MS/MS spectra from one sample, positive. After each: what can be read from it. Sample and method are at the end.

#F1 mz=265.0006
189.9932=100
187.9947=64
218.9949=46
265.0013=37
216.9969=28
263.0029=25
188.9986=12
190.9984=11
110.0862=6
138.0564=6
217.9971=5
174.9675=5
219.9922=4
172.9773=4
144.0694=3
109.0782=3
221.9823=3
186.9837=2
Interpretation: Precursor loses CH2O2 to 218.9949, CH4S to 216.9969. Retention 35 s.

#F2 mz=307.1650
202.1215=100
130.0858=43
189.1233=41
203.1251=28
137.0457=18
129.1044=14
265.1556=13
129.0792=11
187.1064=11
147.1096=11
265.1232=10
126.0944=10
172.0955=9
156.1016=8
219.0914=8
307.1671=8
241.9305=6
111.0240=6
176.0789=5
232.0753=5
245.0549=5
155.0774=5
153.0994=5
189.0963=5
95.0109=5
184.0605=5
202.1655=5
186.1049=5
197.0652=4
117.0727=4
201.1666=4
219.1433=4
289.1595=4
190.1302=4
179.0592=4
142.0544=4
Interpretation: Precursor loses C2H2O to 265.1556. Best ion formula, uncertain: C16H23N2O4+. Retention 188 s.

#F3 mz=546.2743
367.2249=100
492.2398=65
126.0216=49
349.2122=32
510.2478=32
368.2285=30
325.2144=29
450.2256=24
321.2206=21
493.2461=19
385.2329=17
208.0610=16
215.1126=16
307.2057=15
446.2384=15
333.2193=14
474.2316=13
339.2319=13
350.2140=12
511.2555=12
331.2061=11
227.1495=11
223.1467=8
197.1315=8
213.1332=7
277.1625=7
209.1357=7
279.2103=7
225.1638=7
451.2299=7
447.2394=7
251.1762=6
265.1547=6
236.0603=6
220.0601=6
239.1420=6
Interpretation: Fragment formulas: 367.2249 C24H31O3+, 321.2206 C23H29O+, 126.0216 C2H8NO3S+. Ion C26H44NO9S+, likely [M+H]+ of C26H43NO9S; structure open. Retention 206 s.

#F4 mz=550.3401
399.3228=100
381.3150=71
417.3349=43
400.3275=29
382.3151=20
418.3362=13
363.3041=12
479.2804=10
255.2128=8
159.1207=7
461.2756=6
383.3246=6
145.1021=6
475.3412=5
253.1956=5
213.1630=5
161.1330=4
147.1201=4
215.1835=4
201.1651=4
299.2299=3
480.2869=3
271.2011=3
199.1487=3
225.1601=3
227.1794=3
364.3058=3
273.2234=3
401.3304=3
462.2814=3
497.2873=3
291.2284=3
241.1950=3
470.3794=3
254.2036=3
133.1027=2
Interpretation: Ion formula C27H52NO8S+; adduct and structure open. Retention 279 s.

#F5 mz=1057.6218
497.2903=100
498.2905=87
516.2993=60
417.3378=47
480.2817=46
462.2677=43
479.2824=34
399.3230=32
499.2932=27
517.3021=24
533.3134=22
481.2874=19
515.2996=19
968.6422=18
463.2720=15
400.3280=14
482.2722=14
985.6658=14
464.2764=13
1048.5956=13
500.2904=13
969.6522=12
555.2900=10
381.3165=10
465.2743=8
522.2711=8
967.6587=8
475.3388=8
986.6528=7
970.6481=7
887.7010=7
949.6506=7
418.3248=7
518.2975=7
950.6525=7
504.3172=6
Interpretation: Best ion formula, uncertain: C52H96N2NaO14P2+. This ion alone may not settle the call. Retention 286 s.

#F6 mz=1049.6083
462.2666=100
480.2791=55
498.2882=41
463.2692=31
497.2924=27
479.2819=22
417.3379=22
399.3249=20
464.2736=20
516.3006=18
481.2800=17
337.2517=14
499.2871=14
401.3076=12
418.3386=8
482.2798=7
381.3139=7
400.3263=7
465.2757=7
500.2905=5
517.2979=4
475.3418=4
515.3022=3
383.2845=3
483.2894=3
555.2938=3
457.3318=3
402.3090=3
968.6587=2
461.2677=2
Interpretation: Best ion formula, uncertain: C52H93N2O15S2+. This ion alone may not settle the call. Retention 287 s.

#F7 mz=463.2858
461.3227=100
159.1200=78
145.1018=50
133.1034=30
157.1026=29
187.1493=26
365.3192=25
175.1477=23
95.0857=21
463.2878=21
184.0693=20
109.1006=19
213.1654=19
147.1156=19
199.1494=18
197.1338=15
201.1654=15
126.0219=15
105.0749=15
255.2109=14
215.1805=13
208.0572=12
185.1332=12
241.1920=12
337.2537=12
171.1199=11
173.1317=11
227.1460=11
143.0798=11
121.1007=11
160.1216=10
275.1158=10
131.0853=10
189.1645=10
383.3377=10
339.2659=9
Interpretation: Best ion formula, uncertain: C27H43O4S+. This ion alone may not settle the call. Retention 291 s.

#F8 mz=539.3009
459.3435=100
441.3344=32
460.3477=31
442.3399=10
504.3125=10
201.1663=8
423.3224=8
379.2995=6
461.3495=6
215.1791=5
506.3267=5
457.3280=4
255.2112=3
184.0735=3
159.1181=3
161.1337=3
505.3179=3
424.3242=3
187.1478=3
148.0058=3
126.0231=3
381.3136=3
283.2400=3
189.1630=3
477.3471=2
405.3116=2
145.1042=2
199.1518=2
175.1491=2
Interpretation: Assigned ions: 459.3435 C27H48NaO4+, 441.3344 C27H46NaO3+, 201.1663 C12H25S+. Ion C27H48NaO7S+, likely [M+Na]+ of C27H48O7S; structure open. Class: Steroids and steroid derivatives. Retention 317 s.

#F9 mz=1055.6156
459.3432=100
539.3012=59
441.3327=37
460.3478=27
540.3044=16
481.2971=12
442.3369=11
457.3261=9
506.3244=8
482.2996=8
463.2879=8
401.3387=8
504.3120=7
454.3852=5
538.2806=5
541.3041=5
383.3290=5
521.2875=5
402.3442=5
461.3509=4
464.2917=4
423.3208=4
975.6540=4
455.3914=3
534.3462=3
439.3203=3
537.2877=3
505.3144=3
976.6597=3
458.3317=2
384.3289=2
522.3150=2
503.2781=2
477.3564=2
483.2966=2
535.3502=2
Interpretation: Best ion formula, uncertain: C54H96NaO14S2+. Retention 320 s.

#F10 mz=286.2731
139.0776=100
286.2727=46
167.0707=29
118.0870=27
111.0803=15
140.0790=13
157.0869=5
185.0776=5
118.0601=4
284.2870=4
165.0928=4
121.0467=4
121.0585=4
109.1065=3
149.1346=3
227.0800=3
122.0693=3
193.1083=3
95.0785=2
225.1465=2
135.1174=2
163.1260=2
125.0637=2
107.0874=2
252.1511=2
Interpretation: Best ion formula, uncertain: C17H36NO2+. A better scan would help confirm this. Some main peaks are unassigned, so the spectrum may be mixed. Retention 323 s.

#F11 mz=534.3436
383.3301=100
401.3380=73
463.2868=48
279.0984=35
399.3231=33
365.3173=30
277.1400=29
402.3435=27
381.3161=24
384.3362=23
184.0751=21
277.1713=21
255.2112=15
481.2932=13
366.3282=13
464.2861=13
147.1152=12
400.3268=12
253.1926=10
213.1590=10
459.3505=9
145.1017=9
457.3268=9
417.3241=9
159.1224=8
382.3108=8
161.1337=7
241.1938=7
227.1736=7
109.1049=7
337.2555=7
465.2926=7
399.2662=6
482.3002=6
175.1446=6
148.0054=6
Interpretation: Ion formula C27H52NO7S+; adduct and structure open. A better scan would help confirm this. Retention 325 s.

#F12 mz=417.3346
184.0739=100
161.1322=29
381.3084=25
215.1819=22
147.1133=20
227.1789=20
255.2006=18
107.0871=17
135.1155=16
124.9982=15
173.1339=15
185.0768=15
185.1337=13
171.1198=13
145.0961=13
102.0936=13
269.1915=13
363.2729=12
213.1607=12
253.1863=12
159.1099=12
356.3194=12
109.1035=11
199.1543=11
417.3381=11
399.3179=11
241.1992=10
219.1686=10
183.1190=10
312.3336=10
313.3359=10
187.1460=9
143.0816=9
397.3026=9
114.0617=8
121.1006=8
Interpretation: Fragments with one fitting formula: 173.1339 C13H17+, 145.0961 C6H13N2O2+, 107.0871 C8H11+. Retention 346 s.

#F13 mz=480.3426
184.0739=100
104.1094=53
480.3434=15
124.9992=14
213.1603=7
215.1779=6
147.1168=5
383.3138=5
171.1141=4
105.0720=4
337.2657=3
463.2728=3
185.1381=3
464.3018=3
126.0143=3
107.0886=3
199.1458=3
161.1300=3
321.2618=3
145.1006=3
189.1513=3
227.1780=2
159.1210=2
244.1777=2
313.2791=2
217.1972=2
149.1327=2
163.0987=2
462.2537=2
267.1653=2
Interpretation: A weak lead: LPC O-16:1, C24H50NO6P, [M+H]+. Retention 350 s.

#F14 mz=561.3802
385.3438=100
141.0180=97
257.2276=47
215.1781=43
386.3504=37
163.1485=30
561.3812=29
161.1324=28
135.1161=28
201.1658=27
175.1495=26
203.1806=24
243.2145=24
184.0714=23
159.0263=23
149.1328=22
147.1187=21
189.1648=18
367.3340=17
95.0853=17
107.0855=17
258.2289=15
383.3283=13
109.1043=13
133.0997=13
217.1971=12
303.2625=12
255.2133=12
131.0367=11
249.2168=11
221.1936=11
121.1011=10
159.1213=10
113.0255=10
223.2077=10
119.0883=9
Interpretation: Best ion formula, uncertain: C33H53O7+. Retention 360 s.

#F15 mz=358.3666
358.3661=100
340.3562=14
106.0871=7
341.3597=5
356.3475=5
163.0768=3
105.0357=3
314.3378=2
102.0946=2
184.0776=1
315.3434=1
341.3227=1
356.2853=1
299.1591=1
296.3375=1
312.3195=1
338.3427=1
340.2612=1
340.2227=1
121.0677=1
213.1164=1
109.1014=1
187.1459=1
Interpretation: Precursor loses H2O to 340.3562. Ion formula C22H48NO2+; adduct and structure open. A better scan would help confirm this. Retention 368 s.
Chance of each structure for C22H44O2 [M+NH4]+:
behenic-acid, CCCCCCCCCCCCCCCCCCCCCC(=O)O (0.25)
none of these (0.75)

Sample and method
Source given for the study: animalia
MS platform: maXis
Preparation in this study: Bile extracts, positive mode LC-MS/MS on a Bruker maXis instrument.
Material: bile
Method: positive mode LC-MS/MS, maXis
Project: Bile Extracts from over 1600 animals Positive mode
Keywords: Bile Acids, Animals, Bile Salts
Repository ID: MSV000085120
